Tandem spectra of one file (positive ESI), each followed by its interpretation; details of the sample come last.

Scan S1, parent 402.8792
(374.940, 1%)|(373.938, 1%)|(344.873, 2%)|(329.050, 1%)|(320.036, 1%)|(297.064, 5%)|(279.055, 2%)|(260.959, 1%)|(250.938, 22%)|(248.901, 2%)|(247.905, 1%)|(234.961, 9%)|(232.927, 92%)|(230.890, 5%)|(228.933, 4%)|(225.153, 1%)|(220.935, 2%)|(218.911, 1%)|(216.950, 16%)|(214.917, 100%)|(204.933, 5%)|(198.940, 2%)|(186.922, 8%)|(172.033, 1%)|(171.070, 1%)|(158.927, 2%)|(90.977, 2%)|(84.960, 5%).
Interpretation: Likely inorganic or metal-containing ion. RT 1.2 min.

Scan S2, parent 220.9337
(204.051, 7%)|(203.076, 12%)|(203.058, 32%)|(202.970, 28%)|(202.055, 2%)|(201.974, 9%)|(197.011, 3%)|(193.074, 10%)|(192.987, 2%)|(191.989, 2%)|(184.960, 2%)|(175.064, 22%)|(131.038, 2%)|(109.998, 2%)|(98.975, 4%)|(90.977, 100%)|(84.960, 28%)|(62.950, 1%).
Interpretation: Likely inorganic or metal-containing ion. This scan alone may not settle the call. RT 1.3 min.

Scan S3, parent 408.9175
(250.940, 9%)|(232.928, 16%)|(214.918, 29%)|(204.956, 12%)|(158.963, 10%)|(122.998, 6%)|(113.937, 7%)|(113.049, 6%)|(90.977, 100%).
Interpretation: Likely inorganic or metal-containing ion. RT 1.3 min.

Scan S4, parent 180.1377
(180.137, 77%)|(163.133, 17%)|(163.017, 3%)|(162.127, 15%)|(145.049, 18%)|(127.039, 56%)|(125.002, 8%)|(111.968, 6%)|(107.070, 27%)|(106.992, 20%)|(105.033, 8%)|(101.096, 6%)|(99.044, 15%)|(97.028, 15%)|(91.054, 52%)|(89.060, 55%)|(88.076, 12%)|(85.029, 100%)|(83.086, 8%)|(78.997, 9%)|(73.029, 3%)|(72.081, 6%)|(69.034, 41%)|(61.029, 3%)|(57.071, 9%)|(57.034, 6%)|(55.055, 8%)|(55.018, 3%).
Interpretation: Neutral losses: H2O to 162.127. Fragments with one fitting formula: 162.127 C11H16N+, 91.054 C7H7+, 69.034 C4H5O+. Commonly read as 91.054 (benzyl or tropylium), though other structures fit. RT 1.6 min.

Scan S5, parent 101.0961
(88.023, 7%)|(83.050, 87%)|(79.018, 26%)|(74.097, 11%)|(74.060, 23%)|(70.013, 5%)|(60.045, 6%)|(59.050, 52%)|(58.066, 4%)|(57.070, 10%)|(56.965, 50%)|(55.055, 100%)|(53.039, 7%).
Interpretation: Neutral losses: C3H6 to 59.050, C2H6O to 55.055. Ion formula probably C6H13O+. This scan alone may not settle the call. RT 0.9 min.

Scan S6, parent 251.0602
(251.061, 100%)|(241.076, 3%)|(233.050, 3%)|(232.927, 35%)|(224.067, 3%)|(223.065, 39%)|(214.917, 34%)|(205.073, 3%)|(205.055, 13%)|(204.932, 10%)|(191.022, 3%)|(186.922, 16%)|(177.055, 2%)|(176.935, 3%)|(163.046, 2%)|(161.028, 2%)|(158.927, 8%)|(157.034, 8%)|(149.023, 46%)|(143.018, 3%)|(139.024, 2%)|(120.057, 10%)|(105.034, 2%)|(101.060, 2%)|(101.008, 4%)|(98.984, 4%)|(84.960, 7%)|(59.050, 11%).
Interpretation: Neutral losses: CO to 223.065, CH2O2 to 205.055. Fragments with one fitting formula: 59.050 C3H7O+. RT 1.4 min.

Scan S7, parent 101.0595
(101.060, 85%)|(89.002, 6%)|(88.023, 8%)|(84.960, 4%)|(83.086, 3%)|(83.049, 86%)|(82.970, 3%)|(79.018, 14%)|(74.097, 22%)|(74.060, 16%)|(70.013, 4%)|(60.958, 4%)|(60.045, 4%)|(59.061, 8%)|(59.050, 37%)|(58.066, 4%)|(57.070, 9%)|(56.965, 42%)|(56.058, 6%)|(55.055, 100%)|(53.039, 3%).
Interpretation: Neutral losses: H2O to 83.049, C2H2O to 59.050, CH2O2 to 55.055. C5H9O2+; most likely C5H8O2 as [M+H]+. No structure assigned. This scan alone may not settle the call. RT 0.6 min.
Structure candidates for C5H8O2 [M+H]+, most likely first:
- Acetylacetone, CC(=O)CC(C)=O (31%)
- Gamma-Valerolactone, CC1CCC(=O)O1 (4%)
- 3,3-Dimethylacrylic acid, CC(C)=CC(=O)O (3%)
- Glutaraldehyde, O=CCCCC=O (3%)
- Tiglic acid, CC=C(C)C(=O)O (3%)
- not listed (56%)

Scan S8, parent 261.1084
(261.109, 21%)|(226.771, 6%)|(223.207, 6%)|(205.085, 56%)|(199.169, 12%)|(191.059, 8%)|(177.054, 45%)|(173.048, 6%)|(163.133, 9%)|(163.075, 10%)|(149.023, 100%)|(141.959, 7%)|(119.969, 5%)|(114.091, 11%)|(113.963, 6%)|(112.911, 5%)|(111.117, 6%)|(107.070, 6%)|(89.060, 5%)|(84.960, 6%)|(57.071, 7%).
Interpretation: Ion formula probably C10H22KO5+. Another ion of the same compound would help confirm this. Much of the strong signal is not assigned to this ion. RT 0.9 min.

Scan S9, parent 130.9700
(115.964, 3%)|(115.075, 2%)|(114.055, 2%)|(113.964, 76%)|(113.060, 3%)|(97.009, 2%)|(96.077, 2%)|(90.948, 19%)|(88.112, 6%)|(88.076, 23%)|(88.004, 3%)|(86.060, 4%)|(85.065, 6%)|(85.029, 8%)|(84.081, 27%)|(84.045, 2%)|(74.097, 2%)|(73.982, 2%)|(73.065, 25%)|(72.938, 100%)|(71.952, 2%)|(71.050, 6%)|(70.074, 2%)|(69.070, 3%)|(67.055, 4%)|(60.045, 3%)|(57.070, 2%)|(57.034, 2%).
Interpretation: No annotation. RT 0.8 min.

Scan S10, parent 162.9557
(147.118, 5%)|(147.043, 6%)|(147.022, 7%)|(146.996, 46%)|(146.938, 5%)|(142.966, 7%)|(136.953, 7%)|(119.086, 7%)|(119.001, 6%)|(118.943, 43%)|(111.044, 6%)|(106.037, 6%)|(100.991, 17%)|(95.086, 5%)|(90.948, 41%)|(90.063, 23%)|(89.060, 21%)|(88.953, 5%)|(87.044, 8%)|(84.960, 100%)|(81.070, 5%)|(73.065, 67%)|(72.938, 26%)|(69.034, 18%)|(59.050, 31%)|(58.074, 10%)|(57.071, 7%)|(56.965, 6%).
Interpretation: No annotation. RT 1.0 min.

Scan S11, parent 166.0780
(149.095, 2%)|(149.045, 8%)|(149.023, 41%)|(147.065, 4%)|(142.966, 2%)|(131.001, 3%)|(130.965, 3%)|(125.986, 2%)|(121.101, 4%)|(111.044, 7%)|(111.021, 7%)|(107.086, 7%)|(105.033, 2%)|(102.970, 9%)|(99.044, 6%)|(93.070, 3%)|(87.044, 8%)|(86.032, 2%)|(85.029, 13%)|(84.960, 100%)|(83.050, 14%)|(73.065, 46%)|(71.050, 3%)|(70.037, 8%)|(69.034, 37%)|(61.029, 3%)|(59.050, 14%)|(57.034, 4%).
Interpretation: Ion formula probably C6H13O5+. The selected precursor is its M+1 isotope peak. RT 1.5 min.

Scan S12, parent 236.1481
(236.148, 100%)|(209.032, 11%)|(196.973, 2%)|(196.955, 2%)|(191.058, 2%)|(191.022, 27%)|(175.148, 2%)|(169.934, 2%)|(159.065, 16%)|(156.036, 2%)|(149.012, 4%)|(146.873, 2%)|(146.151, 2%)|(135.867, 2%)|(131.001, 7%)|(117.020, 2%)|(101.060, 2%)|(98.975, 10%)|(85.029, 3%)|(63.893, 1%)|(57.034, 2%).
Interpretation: Ion formula probably C10H22NO5+. This scan alone may not settle the call. RT 1.5 min.

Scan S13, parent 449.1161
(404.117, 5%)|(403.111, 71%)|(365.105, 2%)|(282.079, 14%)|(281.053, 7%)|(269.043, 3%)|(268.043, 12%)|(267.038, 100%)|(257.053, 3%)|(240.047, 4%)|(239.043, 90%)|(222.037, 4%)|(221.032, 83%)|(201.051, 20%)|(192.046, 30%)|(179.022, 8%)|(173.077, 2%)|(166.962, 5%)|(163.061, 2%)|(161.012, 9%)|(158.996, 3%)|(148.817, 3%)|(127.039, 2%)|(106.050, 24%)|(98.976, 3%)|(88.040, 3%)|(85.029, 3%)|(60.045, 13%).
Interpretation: Neutral losses: CH2O2 to 403.111. Fragments with one fitting formula: 106.050 C3H8NO3+, 60.045 C2H6NO+. RT 1.5 min.

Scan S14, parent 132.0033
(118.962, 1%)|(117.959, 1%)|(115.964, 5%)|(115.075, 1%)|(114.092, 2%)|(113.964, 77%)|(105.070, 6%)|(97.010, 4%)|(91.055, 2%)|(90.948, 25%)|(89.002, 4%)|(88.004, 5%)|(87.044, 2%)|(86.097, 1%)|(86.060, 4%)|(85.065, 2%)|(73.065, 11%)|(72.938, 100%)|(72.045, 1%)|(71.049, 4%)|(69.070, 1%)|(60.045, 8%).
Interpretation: No annotation. RT 0.7 min.

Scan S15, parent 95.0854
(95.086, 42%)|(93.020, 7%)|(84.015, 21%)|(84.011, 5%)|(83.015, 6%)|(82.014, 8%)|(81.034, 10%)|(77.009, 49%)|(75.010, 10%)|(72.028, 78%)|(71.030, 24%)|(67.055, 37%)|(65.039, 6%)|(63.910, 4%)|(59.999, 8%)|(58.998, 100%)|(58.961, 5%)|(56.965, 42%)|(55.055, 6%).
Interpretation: Neutral losses: C2H4 to 67.055. Ion formula probably C7H11+. This spectrum alone may not be enough to confirm it. Much of the strong signal is not assigned to this ion. RT 1.3 min.

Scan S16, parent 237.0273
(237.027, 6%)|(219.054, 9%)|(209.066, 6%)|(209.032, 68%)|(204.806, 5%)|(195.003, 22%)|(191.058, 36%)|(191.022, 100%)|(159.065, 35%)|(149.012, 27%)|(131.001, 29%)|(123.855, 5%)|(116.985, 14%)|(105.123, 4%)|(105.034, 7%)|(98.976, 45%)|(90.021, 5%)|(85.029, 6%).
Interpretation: Reads as calcium adduct ion (CaC7H12NO4Na+). RT 1.5 min.

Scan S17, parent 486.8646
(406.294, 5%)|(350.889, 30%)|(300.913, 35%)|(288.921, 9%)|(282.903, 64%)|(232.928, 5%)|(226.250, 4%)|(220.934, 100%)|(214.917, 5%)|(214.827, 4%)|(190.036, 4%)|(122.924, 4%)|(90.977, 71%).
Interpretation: Likely inorganic or metal-containing ion. RT 1.3 min.

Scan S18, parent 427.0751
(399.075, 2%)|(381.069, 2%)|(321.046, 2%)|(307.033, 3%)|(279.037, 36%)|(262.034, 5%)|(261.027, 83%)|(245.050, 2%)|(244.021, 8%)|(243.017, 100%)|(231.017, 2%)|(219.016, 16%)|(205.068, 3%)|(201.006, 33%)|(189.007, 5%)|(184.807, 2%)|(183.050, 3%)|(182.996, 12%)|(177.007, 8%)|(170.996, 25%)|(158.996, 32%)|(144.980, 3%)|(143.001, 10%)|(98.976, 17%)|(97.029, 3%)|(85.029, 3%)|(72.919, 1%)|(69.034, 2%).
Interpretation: Likely metal adduct ion. RT 1.4 min.

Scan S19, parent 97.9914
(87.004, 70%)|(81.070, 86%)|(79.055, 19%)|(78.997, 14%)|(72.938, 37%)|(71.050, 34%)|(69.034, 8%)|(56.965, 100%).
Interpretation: No confident match or formula. RT 0.6 min.

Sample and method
Organisms in the study include: Bacteria, Fungi
Mass spectrometer: Q Exactive Plus
Material: building material coupon swab
Setting: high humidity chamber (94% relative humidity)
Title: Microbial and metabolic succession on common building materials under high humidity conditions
Keywords: metabolomics, built environment
